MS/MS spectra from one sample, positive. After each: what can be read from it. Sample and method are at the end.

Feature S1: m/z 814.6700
186.0780:4; 185.0768:11; 184.0733:100 C5H15NO4P+; 146.9818:6; 124.9998:5 C2H6O4P+; 86.0964:14 C5H12N+; 60.0811:3
Call: Tentative composition C47H93NO7P+. This ion alone may not settle the call. RT = 357 s

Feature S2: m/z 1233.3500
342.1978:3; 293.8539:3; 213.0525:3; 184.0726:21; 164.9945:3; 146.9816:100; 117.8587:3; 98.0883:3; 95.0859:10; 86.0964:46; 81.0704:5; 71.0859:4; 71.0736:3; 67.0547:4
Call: No confident match or formula. RT = 381 s

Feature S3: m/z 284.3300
284.3301:100 C19H42N+ precursor; 261.8975:1; 243.2902:1; 242.2845:2 C16H36N+ (loss of C3H6); 233.8996:2; 116.9728:1; 109.1022:1; 85.1012:3 C6H13+; 83.0861:1 C6H11+; 81.0706:1; 71.0857:5 C5H11+; 69.0705:1 C5H9+; 60.0811:5 C3H10N+; 57.0703:6 C4H9+
Call: Tentative composition C19H42N+. RT = 313 s

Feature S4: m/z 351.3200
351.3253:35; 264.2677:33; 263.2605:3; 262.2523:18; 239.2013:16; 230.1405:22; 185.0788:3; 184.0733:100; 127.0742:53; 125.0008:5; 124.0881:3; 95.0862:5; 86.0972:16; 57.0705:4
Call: No annotation. RT = 291 s

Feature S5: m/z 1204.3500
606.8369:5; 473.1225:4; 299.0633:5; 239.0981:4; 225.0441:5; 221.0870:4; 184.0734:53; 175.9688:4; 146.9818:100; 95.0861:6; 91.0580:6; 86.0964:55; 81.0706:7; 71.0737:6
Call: Unassigned. RT = 441 s

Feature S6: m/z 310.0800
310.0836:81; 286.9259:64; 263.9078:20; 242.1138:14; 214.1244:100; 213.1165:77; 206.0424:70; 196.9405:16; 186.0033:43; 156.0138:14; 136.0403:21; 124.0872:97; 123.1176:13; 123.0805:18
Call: No confident match or formula. RT = 113 s

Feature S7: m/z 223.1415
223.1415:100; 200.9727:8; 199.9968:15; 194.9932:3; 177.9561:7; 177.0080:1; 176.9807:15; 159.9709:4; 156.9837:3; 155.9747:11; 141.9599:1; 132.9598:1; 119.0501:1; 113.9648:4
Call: No confident match or formula. RT = 116 s

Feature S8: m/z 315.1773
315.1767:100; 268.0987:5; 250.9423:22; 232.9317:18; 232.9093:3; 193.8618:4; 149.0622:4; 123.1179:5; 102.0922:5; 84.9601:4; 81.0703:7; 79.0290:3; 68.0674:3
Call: Unknown. RT = 189 s

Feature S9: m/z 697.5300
697.5306:19 C37H75N2NaO6P+ precursor; 639.4658:24; 638.4509:60 C34H66NNaO6P+ (loss of C3H9N); 515.4633:43; 514.4601:94; 474.4774:7; 184.0736:79; 146.9836:67 C4H4O4P+; 86.0963:100 C5H12N+
Call: Tentatively the lipid SM 32:1;O2 (C37H75N2O6P, [M+Na]+). A better scan would help confirm this. RT = 312 s

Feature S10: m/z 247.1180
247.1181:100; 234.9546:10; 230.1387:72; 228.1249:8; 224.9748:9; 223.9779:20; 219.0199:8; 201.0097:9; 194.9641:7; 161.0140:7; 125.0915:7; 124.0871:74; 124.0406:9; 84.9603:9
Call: Unassigned. RT = 23 s

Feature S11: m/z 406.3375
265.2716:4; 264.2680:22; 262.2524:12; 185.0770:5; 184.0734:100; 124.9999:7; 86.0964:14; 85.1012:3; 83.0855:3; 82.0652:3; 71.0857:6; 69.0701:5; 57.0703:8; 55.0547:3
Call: No annotation. RT = 323 s

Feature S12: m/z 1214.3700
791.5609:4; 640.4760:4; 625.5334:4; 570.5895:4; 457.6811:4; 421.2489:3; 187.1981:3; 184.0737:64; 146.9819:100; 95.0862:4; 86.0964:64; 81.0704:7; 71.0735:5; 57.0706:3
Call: Unassigned. RT = 456 s

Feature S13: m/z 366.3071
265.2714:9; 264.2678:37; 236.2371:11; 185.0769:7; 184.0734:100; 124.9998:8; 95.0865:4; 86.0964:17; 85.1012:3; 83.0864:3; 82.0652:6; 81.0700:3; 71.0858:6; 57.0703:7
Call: No annotation. RT = 321 s

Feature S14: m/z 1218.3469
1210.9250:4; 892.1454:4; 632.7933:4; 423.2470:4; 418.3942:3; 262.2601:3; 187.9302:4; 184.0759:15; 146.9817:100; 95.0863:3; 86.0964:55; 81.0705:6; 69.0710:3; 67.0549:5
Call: Not annotated. RT = 400 s

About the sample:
Mass spectrometer: Q Exactive
Run type: blank
Method: C18 RP-UHPLC, positive mode, Q Exactive
Study: ONR HumanStudy
Keywords: Sleep
